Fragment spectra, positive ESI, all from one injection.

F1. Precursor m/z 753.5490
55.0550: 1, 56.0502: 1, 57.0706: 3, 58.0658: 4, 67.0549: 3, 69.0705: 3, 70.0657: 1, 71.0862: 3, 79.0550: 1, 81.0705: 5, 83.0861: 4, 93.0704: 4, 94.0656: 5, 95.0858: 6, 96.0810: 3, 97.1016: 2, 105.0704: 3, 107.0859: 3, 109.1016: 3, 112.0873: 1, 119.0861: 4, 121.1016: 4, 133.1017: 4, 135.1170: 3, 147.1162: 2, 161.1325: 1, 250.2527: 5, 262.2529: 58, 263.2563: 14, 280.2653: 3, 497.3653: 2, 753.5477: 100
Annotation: Fragments with one fitting formula: 119.0861 C9H11+, 109.1016 C8H13+, 107.0859 C8H11+, 95.0858 C7H11+, 94.0656 C6H8N+, 93.0704 C7H9+, 83.0861 C6H11+, 81.0705 C6H9+, 69.0705 C5H9+, 67.0549 C5H7+, 58.0658 C3H8N+, 57.0706 C4H9+. No confident formula. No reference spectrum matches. It comes off at 10.3 min.

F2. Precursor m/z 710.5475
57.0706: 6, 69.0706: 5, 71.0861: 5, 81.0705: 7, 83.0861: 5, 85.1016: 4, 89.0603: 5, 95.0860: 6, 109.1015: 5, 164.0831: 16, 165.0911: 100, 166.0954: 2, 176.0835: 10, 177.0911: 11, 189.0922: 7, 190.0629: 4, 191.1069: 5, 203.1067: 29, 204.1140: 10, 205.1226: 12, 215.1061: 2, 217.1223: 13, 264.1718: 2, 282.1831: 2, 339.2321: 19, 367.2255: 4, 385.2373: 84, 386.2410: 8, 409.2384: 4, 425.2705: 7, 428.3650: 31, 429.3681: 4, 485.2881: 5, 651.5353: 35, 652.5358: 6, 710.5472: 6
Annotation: Fragments with one fitting formula: 95.0860 C7H11+, 89.0603 C4H9O2+, 83.0861 C6H11+, 81.0705 C6H9+, 57.0706 C4H9+. No confident formula. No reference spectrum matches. It comes off at 10.1 min.

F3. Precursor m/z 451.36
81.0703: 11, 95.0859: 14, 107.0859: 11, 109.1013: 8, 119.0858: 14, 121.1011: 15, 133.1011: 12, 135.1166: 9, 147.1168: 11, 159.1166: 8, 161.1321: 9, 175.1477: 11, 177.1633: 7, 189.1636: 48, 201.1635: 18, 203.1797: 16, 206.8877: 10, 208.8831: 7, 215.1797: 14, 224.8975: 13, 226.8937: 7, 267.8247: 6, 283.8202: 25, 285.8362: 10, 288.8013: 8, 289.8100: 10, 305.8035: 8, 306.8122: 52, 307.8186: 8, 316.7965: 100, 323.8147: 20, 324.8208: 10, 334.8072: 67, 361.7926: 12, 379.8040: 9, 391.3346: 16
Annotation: Fragments with one fitting formula: 159.1166 C12H15+, 119.0858 C9H11+, 109.1013 C8H13+, 107.0859 C8H11+, 95.0859 C7H11+, 81.0703 C6H9+. No confident formula. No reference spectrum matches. It comes off at 10.9 min.

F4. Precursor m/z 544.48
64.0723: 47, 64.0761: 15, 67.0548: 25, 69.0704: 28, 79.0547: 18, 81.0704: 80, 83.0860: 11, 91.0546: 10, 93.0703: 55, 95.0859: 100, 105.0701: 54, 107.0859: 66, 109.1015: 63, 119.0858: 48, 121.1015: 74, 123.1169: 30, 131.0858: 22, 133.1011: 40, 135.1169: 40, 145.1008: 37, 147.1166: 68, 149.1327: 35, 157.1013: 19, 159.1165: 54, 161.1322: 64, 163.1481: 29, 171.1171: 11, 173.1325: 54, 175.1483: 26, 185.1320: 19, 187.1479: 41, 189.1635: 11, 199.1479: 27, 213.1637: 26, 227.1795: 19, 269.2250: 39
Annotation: Fragments with one fitting formula: 173.1325 C13H17+, 171.1171 C13H15+, 163.1481 C12H19+, 161.1322 C12H17+, 157.1013 C12H13+, 149.1327 C11H17+, 131.0858 C10H11+, 119.0858 C9H11+, 109.1015 C8H13+, 107.0859 C8H11+, 105.0701 C8H9+, 95.0859 C7H11+, 93.0703 C7H9+, 91.0546 C7H7+, 83.0860 C6H11+, 81.0704 C6H9+, 79.0547 C6H7+, 69.0704 C5H9+, 67.0548 C5H7+. No confident formula. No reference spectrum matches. It comes off at 10.3 min.

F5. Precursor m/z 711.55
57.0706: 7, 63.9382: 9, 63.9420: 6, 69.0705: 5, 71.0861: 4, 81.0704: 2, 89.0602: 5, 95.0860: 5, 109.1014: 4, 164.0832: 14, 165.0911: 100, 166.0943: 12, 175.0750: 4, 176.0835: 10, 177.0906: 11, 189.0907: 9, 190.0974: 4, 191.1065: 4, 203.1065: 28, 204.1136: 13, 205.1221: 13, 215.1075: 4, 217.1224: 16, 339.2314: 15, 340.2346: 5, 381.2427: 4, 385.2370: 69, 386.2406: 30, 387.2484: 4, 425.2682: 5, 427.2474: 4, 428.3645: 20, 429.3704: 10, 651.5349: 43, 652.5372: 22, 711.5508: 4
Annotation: Fragments with one fitting formula: 95.0860 C7H11+, 89.0602 C4H9O2+, 57.0706 C4H9+. No confident formula. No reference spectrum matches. It comes off at 10.1 min.

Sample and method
Source: Euphorbiaceae
Instrument: Q-Exactive Plus
Preparation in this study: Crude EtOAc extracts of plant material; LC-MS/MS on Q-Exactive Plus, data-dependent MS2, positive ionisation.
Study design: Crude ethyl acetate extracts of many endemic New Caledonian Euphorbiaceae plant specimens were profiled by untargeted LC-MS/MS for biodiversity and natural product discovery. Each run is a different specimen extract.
Material: plant crude extract
Extract: ethyl acetate
Setting: New Caledonia
Method: Q-Exactive Plus, ddMS2, positive mode
Project: New Caledonian Euphorbiaceae part2
Accession: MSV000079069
